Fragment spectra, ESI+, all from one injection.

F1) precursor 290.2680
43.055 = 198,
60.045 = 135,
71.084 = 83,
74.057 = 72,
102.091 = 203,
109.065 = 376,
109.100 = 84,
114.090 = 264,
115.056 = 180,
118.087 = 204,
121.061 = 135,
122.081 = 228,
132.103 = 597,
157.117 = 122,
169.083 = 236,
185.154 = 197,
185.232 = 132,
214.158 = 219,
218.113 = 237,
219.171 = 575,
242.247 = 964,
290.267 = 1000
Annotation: C16H36NO3+; most likely C16H35NO3 as [M+H]+. No structure assigned. RT = 114 s

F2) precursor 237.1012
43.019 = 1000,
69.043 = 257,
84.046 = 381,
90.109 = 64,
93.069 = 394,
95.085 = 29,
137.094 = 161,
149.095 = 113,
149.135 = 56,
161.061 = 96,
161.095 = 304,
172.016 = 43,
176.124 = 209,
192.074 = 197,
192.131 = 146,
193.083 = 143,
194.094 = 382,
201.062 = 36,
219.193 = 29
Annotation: Low-mass fragments fit 93.069 C7H9+, 43.019 C2H3O+. RT = 85 s

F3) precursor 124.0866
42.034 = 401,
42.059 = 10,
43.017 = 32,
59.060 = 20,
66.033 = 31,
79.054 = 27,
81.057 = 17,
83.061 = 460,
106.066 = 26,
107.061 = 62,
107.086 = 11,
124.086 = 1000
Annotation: Ion formula C6H10N3+; adduct and structure open. RT = 99 s

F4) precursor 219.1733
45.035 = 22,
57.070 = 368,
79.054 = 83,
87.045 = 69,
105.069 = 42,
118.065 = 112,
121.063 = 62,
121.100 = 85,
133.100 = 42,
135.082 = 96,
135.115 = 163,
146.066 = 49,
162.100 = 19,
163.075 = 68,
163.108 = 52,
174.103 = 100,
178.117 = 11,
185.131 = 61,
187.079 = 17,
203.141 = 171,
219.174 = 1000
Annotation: Tentative composition C15H23O+. This spectrum alone may not be enough to confirm it. RT = 116 s

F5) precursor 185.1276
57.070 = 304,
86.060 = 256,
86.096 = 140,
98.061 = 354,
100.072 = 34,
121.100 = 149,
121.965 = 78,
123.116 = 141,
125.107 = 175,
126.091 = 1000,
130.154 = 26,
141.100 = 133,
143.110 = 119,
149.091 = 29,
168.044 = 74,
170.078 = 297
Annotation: C9H17N2O2+; most likely C9H16N2O2 as [M+H]+. No structure assigned. RT = 96 s.
Annotated peaks: 57.070 C4H9+ | 86.060 C4H8NO+ loss of C5H9NO | 86.096 C5H12N+ loss of C4H5NO2 | 98.061 C5H8NO+ loss of C4H9NO | 125.107 C7H13N2+ loss of C2H4O2 | 126.091 C7H12NO+ loss of C2H5NO
Candidates for C9H16N2O2 [M+H]+, with the chance of each: N-[3-(2-oxopyrrolidin-1-yl)propyl]acetamide, CC(=O)NCCCN1CCCC1=O (0.39) | none of these (0.61)

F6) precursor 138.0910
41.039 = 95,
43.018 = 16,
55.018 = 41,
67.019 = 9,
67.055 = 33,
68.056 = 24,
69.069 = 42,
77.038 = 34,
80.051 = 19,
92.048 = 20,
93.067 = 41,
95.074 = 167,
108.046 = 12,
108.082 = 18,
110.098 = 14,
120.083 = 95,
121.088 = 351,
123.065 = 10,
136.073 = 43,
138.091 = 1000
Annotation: C8H12NO+; most likely C8H11NO as [M+H]+. No structure assigned. A better scan would help confirm this. RT = 8 s.
Annotated peaks: 41.039 C3H5+ loss of C5H7NO | 43.018 C2H3O+ loss of C6H9N | 55.018 C3H3O+ loss of C5H9N | 67.055 C5H7+ loss of C3H5NO | 69.069 C5H9+ loss of C3H3NO | 77.038 C6H5+ loss of C2H7NO | 121.088 C8H11N+• | 138.091 C8H12NO+ (precursor)

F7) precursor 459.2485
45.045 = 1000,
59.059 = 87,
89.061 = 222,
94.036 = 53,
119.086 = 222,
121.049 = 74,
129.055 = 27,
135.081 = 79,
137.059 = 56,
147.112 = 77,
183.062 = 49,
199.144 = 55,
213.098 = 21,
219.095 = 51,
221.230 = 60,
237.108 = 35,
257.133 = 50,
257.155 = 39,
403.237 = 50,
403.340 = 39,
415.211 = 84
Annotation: Low-mass fragments fit 147.112 C6H15N2O2+, 135.081 C9H11O+, 119.086 C9H11+. RT = 32 s

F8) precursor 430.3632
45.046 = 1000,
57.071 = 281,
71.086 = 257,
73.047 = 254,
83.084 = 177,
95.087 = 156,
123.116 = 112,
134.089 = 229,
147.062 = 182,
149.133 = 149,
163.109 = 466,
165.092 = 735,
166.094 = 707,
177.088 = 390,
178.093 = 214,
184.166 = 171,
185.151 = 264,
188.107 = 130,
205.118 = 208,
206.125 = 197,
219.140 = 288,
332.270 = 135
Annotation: Low-mass fragments fit 149.133 C11H17+, 123.116 C9H15+, 71.086 C5H11+. RT = 50 s

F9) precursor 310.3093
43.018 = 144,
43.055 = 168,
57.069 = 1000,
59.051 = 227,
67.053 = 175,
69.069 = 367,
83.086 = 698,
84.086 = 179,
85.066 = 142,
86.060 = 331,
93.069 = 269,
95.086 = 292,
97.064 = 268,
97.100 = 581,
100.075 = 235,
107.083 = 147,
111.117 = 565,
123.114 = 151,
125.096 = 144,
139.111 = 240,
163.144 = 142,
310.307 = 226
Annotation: Tentative composition C20H40NO+. RT = 16 s.
Annotated peaks: 43.018 C2H3O+ | 43.055 C3H7+ | 57.069 C4H9+ | 69.069 C5H9+ | 83.086 C6H11+ | 86.060 C4H8NO+ | 93.069 C7H9+ | 95.086 C7H11+ | 97.064 C6H9O+ | 97.100 C7H13+ | 100.075 C5H10NO+ | 111.117 C8H15+ | 125.096 C8H13O+ | 139.111 C9H15O+ | 310.307 C20H40NO+ (precursor)

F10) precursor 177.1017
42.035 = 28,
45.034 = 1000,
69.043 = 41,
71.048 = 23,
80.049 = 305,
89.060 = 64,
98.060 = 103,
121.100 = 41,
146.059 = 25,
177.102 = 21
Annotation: Likely cotinine, CN1C(=O)CCC1c1cccnc1 (C10H12N2O, [M+H]+). Class: Pyridines and derivatives. RT = 87 s.
Annotated peaks: 45.034 C2H5O+ | 80.049 C5H6N+ (piece *c1cccnc1) | 98.060 C5H8NO+ (piece *C1CCC(=O)N1C) | 177.102 C10H13N2O+ (precursor)
Candidates for C10H12N2O [M+H]+, with the chance of each: cotinine, CN1C(=O)CCC1c1cccnc1 (0.85) | none of these (0.15)

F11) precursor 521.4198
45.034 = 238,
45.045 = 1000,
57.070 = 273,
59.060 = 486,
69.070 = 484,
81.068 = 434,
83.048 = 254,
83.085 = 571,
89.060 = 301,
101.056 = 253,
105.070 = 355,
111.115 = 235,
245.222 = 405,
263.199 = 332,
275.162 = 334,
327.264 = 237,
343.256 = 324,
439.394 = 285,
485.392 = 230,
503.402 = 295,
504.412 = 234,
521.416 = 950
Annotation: Low-mass fragments fit 105.070 C8H9+, 89.060 C4H9O2+, 83.085 C6H11+, 69.070 C5H9+, 59.060 C2H7N2+, 57.070 C4H9+, 45.034 C2H5O+. Possible markers: 89.060 (polyethylene glycol unit). RT = 77 s

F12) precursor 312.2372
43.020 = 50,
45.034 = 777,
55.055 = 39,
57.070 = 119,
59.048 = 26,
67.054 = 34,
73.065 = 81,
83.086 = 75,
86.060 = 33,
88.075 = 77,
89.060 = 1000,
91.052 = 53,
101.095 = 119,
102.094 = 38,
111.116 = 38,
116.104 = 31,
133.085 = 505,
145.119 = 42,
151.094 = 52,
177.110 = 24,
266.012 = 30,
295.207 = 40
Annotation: C14H34NO6+; most likely C14H30O6 as [M+NH4]+. No structure assigned. RT = 79 s.
Annotated peaks: 45.034 C2H5O+ | 57.070 C4H9+ | 73.065 C4H9O+ | 83.086 C6H11+ | 89.060 C4H9O2+ | 133.085 C6H13O3+
Candidates for C14H30O6 [M+NH4]+, with the chance of each: 2-[2-[2-[2-(2-butoxyethoxy)ethoxy]ethoxy]ethoxy]ethanol, CCCCOCCOCCOCCOCCOCCO (0.46) | none of these (0.54)

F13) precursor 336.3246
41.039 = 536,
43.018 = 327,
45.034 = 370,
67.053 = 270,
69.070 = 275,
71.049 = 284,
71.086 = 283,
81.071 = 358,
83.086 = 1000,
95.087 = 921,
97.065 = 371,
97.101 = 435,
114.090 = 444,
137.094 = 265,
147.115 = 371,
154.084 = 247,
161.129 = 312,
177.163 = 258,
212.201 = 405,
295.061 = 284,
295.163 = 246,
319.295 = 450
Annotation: Tentative composition C22H42NO+. A better scan would help confirm this. RT = 28 s

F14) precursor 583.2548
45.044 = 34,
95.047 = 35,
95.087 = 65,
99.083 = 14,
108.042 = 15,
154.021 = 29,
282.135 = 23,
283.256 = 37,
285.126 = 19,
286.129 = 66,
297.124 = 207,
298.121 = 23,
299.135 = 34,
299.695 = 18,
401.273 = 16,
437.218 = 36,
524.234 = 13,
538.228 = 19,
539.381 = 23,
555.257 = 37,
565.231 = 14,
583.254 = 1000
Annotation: C33H35N4O6+; most likely C33H34N4O6 as [M+H]+. No structure assigned. RT = 88 s.
Annotated peaks: 95.047 C4H5N3+• | 282.135 C17H18N2O2+• | 286.129 C13H20NO6+ | 297.124 C17H17N2O3+ | 298.121 C21H16NO+ | 299.135 C12H19N4O5+ | 437.218 C24H29N4O4+ | 555.257 C32H35N4O5+ loss of CO | 583.254 C33H35N4O6+ (precursor)
Candidates for C33H34N4O6 [M+H]+, with the chance of each: C=CC1=C(C)C(=O)NC1=Cc1[nH]c(Cc2[nH]c3c(c2CCC(=O)O)C(C)C2=C(C=C)C(=O)NC2=C3)c(CCC(=O)O)c1C (0.22) | none of these (0.78)

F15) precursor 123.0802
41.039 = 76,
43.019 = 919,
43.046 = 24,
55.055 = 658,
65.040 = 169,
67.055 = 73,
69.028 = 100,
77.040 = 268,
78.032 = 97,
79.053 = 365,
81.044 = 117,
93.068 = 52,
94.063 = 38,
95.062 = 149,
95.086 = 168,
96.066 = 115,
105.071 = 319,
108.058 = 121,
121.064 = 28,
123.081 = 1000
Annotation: Ion formula C8H11O+; adduct and structure open. A better scan would help confirm this. RT = 30 s.
Annotated peaks: 41.039 C3H5+ loss of C5H6O | 43.019 C2H3O+ loss of C6H8 | 55.055 C4H7+ loss of C4H4O | 79.053 C6H7+ loss of C2H4O | 95.086 C7H11+ loss of CO | 123.081 C8H11O+ (precursor)
Candidates for C8H10O [M+H]+, with the chance of each: 1-methylbicyclo[3.2.0]hept-3-en-6-one, CC12CC=CC1C(=O)C2 (0.05) | 3-[(1R,2R)-2-ethenylcyclopropyl]prop-2-enal, C=CC1CC1C=CC=O (0.03) | 3-methylbicyclo[3.2.0]hept-2-en-6-one, CC1=CC2CC(=O)C2C1 (0.03) | none of these (0.89)

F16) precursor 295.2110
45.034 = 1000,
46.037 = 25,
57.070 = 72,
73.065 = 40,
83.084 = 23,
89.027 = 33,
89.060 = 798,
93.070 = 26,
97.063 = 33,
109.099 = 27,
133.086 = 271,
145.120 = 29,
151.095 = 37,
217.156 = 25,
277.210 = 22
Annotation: Tentatively 2-[2-[2-[2-(2-butoxyethoxy)ethoxy]ethoxy]ethoxy]ethanol, CCCCOCCOCCOCCOCCOCCO (C14H30O6, [M+H]+). RT = 79 s.
Annotated peaks: 45.034 C2H5O+ | 57.070 C4H9+ | 89.060 C4H9O2+ | 133.086 C6H13O3+
Candidates for C14H30O6 [M+H]+, with the chance of each: 2-[2-[2-[2-(2-butoxyethoxy)ethoxy]ethoxy]ethoxy]ethanol, CCCCOCCOCCOCCOCCOCCO (0.65) | none of these (0.35)

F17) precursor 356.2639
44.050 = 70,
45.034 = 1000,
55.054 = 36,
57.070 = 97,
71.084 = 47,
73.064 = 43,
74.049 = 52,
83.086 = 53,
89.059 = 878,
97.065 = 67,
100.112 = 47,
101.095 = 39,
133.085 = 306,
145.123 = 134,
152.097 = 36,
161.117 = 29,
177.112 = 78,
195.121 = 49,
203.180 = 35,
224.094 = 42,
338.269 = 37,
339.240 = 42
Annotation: Tentatively CCCCOCCOCCOCCOCCOCCOCCO (C16H34O7, [M+NH4]+). RT = 81 s.
Annotated peaks: 45.034 C2H5O+ | 57.070 C4H9+ | 71.084 C5H11+ | 73.064 C4H9O+ | 83.086 C6H11+ | 89.059 C4H9O2+ | 97.065 C6H9O+ | 133.085 C6H13O3+ | 145.123 C8H17O2+ | 177.112 C8H17O4+
Candidates for C16H34O7 [M+NH4]+, with the chance of each: CCCCOCCOCCOCCOCCOCCOCCO (0.69) | none of these (0.31)

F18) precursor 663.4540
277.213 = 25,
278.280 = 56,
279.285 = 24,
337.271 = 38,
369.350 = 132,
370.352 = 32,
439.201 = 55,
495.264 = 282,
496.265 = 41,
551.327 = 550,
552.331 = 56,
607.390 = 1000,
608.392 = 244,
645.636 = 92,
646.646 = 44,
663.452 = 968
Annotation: Likely Tris(2,4-di-tert-butylphenyl)phosphate, CC(C)(C)c1ccc(OP(=O)(Oc2ccc(C(C)(C)C)cc2C(C)(C)C)Oc2ccc(C(C)(C)C)cc2C(C)(C)C)c(C(C)(C)C)c1 or a close isomer (C42H63O4P, [M+H]+). Class: Organic phosphoric acids and derivatives. RT = 54 s.
Annotated peaks: 369.350 C27H45+ | 439.201 C26H32O4P+ | 495.264 C30H40O4P+ | 551.327 C34H48O4P+ | 607.390 C38H56O4P+ loss of C4H8 | 663.452 C42H64O4P+ (precursor)
Candidates for C42H63O4P [M+H]+, with the chance of each: Tris(2,4-di-tert-butylphenyl)phosphate, CC(C)(C)c1ccc(OP(=O)(Oc2ccc(C(C)(C)C)cc2C(C)(C)C)Oc2ccc(C(C)(C)C)cc2C(C)(C)C)c(C(C)(C)C)c1 (0.43) | none of these (0.57)

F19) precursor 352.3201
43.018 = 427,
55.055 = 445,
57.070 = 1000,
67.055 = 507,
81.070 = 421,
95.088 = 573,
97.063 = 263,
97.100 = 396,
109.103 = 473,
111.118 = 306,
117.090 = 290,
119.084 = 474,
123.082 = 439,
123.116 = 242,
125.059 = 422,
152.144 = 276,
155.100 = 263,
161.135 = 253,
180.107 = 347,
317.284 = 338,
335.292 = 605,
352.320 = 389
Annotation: Ion formula C22H42NO2+; adduct and structure open. RT = 34 s

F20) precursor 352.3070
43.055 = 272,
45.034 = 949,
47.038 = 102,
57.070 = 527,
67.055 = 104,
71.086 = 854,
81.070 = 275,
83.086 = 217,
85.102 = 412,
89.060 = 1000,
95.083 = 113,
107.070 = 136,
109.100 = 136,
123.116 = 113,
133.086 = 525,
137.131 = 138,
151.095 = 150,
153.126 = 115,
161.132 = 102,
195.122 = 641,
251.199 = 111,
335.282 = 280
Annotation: Precursor loses NH3 to 335.282. Low-mass fragments fit 137.131 C10H17+, 123.116 C9H15+, 107.070 C4H11O3+, 89.060 C4H9O2+, 85.102 C6H13+, 83.086 C6H11+, 81.070 C6H9+, 71.086 C5H11+, 67.055 C5H7+, 57.070 C4H9+, 45.034 C2H5O+. Possible markers: 89.060 (polyethylene glycol unit). RT = 73 s

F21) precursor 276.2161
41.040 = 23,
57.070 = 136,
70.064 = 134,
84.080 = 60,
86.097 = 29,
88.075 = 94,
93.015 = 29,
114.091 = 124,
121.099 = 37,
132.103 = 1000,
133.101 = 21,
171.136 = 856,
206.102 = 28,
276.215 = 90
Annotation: Low-mass fragments fit 88.075 C4H10NO+, 57.070 C4H9+. RT = 109 s

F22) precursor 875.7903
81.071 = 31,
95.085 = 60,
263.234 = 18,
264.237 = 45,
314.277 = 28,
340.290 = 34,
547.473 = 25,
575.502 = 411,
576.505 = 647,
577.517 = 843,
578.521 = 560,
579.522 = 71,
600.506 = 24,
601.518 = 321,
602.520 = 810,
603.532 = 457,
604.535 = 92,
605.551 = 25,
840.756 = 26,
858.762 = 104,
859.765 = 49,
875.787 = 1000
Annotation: Precursor loses NH3 to 858.762. Low-mass fragments fit 95.085 C7H11+. RT = 55 s

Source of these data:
Organism: Homo sapiens
MS platform: 6545 Q-TOF LC/MS
Data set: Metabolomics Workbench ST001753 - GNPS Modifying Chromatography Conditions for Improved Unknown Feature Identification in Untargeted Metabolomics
